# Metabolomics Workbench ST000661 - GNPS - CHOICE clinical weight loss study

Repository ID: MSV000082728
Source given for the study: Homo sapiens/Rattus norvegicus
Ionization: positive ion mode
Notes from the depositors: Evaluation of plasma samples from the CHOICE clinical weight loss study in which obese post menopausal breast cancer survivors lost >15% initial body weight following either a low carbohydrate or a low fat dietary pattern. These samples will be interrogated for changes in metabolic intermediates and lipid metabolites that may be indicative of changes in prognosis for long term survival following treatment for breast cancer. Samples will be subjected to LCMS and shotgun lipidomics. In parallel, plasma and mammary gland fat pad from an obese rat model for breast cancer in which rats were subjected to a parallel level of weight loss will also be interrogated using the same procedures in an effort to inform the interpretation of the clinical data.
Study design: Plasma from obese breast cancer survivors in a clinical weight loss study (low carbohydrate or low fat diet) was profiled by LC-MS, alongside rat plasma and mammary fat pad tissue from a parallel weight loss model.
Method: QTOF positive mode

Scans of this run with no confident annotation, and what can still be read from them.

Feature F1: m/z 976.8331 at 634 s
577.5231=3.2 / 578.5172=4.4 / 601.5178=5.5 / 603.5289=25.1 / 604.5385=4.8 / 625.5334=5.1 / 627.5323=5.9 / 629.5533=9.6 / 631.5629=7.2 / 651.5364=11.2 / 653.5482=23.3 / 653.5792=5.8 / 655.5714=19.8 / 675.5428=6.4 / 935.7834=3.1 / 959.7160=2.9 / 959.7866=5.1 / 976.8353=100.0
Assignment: Composition C63H110NO6+; not identified further. Confidence 0.96.
Annotated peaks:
  m/z 578.5172 C36H68NO4+
  m/z 601.5178 C39H69O4+
  m/z 627.5323 C41H71O4+
  m/z 629.5533 C41H73O4+
  m/z 631.5629 C41H75O4+
  m/z 651.5364 C43H71O4+
  m/z 653.5482 C43H73O4+
  m/z 675.5428 C41H73NO6+•
  m/z 976.8353 C63H110NO6+ (precursor)

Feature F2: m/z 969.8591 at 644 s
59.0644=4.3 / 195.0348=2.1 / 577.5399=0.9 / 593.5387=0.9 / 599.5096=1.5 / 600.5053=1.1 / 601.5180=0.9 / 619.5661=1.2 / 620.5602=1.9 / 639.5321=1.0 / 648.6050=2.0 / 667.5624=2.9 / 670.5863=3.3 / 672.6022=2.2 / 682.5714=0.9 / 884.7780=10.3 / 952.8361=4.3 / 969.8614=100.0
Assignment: Ion formula probably C61H113N2O6+. This ion alone may not settle the call. Confidence 0.69.
Annotated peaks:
  m/z 620.5602 C39H74NO4+
  m/z 667.5624 C39H75N2O6+
  m/z 952.8361 C61H110NO6+ loss of NH3
  m/z 969.8614 C61H113N2O6+ (precursor)

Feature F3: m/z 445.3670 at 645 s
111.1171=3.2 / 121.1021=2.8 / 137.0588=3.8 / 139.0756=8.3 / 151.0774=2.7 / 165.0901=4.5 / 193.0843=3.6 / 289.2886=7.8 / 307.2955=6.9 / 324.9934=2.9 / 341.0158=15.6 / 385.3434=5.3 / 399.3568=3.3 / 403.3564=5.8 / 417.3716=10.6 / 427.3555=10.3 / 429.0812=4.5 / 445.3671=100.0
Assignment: Composition C29H49O3+; not identified further. A better scan would help confirm this.

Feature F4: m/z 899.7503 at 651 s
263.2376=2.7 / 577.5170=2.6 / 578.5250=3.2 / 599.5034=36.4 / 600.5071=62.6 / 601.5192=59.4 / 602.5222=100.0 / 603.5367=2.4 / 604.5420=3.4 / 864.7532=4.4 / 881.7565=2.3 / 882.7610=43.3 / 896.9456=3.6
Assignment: Ion formula probably C55H104KO6+. This ion alone may not settle the call.

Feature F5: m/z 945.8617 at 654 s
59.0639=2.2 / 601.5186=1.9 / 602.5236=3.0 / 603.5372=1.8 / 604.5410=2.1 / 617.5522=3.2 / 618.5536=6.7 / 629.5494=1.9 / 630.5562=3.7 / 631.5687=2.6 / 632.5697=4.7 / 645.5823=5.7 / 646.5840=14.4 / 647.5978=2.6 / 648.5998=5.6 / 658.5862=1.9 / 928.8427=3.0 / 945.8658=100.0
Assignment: Ion formula probably C60H114NO6+. The selected precursor is its M+1 isotope peak.

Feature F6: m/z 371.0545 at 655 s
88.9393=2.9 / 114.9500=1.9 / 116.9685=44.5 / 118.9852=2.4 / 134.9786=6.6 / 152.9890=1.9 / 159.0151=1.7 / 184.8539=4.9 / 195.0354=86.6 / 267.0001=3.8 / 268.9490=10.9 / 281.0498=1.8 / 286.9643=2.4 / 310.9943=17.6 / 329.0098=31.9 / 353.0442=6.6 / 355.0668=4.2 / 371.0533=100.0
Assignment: Likely metal adduct ion. Confidence 0.78.

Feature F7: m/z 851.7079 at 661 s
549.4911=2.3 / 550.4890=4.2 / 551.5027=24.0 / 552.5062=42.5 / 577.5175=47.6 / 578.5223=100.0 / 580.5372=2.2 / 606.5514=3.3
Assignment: Ion formula probably C53H96NaO6+.

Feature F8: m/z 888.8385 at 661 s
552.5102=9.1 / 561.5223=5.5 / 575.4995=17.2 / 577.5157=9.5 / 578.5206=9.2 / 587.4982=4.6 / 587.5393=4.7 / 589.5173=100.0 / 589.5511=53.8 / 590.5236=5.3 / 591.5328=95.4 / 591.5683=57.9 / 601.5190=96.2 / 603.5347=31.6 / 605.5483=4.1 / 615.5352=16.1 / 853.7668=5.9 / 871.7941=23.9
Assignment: Ion formula probably C57H110NO5+.
Annotated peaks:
  m/z 561.5223 C37H69O3+
  m/z 587.5393 C39H71O3+
  m/z 589.5173 C38H69O4+
  m/z 591.5328 C38H71O4+
  m/z 591.5683 C39H75O3+
  m/z 603.5347 C39H71O4+
  m/z 605.5483 C39H73O4+

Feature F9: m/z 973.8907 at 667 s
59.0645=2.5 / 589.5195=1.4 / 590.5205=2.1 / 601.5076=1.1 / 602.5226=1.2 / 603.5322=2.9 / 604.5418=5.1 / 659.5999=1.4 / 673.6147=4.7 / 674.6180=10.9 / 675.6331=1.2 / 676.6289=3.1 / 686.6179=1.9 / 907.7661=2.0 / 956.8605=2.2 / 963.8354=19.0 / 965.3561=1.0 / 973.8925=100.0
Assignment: Composition C61H117N2O6+; not identified further. This ion alone may not settle the call. Confidence 0.97.
Annotated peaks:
  m/z 659.5999 C43H79O4+
  m/z 673.6147 C44H81O4+
  m/z 675.6331 C44H83O4+
  m/z 676.6289 C43H82NO4+
  m/z 956.8605 C61H114NO6+ loss of NH3
  m/z 973.8925 C61H117N2O6+ (precursor)

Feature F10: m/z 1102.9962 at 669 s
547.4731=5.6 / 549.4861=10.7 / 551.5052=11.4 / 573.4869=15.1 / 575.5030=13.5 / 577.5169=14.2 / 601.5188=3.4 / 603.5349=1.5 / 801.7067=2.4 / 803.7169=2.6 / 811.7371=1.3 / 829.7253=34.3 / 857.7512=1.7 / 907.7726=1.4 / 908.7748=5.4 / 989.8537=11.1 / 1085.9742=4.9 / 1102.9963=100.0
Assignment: Ion formula probably C69H132NO8+.

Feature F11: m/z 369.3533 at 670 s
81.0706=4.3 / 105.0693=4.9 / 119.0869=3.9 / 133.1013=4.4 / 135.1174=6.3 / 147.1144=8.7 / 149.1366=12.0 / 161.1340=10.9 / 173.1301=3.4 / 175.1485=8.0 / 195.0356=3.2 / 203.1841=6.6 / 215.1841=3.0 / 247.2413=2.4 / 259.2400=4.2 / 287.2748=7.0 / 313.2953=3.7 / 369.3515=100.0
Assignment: Composition C27H45+; not identified further. A better scan would help confirm this.

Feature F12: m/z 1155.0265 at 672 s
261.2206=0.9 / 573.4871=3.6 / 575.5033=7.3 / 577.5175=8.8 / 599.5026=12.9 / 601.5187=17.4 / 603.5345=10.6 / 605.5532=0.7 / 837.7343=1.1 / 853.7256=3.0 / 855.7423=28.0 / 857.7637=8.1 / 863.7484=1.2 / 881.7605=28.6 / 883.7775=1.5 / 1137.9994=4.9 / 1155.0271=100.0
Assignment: Tentatively CCCCCC=CCC=CCCCCCCCC(=O)OCC(COC(=O)CCCCCCCC=CCC=CCCCCC)OC(=O)CCCCCC(CCCCCCCCCCC)OC(=O)CCCCCCCCCCCCCCC or a related isomer (C73H132O8, [M+NH4]+). Class: Glycerolipids. Confidence 0.53.
Possible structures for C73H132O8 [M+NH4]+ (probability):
  CCCCCC=CCC=CCCCCCCCC(=O)OCC(COC(=O)CCCCCCCC=CCC=CCCCCC)OC(=O)CCCCCCCC(CCCCCCCCC)OC(=O)CCCCCCCCCCCCCCC: 22%
  CCCCCC=CCC=CCCCCCCCC(=O)OCC(COC(=O)CCCCCCCC=CCC=CCCCCC)OC(=O)CCCCCC(CCCCCCCCCCC)OC(=O)CCCCCCCCCCCCCCC: 18%
  CCCCCC=CCC=CCCCCCCCC(=O)OCC(COC(=O)CCCCCCCC=CCC=CCCCCC)OC(=O)CCCC(CCCCCCCCCCCCC)OC(=O)CCCCCCCCCCCCCCC: 13%
  something else: 47%
Annotated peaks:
  m/z 853.7256 C55H97O6+
  m/z 855.7423 C55H99O6+
  m/z 857.7637 C55H101O6+
  m/z 881.7605 C57H101O6+
  m/z 883.7775 C57H103O6+
  m/z 1137.9994 C73H133O8+ loss of NH3
  m/z 1155.0271 C73H136NO8+ (precursor)

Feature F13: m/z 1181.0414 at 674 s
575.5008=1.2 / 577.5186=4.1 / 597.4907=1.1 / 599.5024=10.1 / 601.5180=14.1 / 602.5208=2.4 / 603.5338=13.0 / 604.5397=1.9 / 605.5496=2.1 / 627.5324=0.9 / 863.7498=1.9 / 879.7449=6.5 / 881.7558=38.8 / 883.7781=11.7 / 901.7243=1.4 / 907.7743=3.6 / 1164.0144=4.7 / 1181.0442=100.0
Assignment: Ion formula probably C75H138NO8+. Confidence 0.65.
Annotated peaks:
  m/z 863.7498 C57H99O5+
  m/z 879.7449 C57H99O6+
  m/z 881.7558 C57H101O6+
  m/z 883.7781 C57H103O6+
  m/z 907.7743 C59H103O6+
  m/z 1164.0144 C75H135O8+ loss of NH3
  m/z 1181.0442 C75H138NO8+ (precursor)

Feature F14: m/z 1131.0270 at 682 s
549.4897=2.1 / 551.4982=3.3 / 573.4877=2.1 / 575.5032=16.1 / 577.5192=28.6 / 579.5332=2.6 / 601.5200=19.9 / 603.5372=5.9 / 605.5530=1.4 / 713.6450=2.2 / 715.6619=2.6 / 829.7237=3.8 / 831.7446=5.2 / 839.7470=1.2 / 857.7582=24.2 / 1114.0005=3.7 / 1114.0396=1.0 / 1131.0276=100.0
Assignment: C71H136NO8+; most likely C71H132O8 as [M+NH4]+. No structure assigned.

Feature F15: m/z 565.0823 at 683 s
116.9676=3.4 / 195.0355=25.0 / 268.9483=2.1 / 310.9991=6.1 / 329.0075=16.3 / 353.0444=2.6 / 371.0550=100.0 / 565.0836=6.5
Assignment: Ranked ion formulas (unconfirmed): C27H22N2O8PS+, score 0.08.

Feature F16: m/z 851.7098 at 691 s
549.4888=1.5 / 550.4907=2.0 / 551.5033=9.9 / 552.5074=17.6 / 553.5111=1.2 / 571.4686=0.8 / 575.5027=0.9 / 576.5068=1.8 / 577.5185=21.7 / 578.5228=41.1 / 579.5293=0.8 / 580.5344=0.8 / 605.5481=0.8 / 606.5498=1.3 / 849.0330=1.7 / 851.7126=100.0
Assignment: Ion formula probably C53H96NaO6+.

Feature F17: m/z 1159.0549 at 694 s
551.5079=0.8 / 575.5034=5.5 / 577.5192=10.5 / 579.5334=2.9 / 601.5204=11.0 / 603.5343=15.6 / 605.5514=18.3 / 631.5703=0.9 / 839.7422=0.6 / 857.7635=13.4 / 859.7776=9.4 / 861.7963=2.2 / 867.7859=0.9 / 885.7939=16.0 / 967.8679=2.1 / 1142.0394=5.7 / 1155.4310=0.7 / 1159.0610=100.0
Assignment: Composition C73H140NO8+; not identified further.

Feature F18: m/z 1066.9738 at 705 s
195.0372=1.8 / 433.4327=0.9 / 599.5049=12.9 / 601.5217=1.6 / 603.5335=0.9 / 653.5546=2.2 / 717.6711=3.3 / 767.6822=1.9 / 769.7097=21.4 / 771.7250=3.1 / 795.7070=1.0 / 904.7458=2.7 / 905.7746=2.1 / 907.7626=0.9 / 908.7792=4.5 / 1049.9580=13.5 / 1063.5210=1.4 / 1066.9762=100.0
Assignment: Ion formula probably C69H128NO6+.
Annotated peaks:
  m/z 599.5049 C39H67O4+
  m/z 601.5217 C39H69O4+
  m/z 603.5335 C39H71O4+
  m/z 653.5546 C43H73O4+
  m/z 769.7097 C51H93O4+
  m/z 771.7250 C51H95O4+
  m/z 908.7792 C59H104O6+•
  m/z 1066.9762 C69H128NO6+ (precursor)

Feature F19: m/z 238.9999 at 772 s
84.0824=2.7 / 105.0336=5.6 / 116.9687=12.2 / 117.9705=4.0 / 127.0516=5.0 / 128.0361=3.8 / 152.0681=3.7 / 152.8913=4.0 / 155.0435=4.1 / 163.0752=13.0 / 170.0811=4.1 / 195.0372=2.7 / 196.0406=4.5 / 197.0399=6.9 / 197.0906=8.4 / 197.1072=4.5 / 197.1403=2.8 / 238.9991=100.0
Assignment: Unassigned.

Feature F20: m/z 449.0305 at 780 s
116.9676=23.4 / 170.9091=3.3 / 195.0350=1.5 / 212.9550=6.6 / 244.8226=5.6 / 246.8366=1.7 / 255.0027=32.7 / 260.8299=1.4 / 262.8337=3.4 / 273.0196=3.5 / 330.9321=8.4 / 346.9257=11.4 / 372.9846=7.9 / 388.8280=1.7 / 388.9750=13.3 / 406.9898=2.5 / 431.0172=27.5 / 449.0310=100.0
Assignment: Likely inorganic or metal-containing ion. Confidence 0.80.
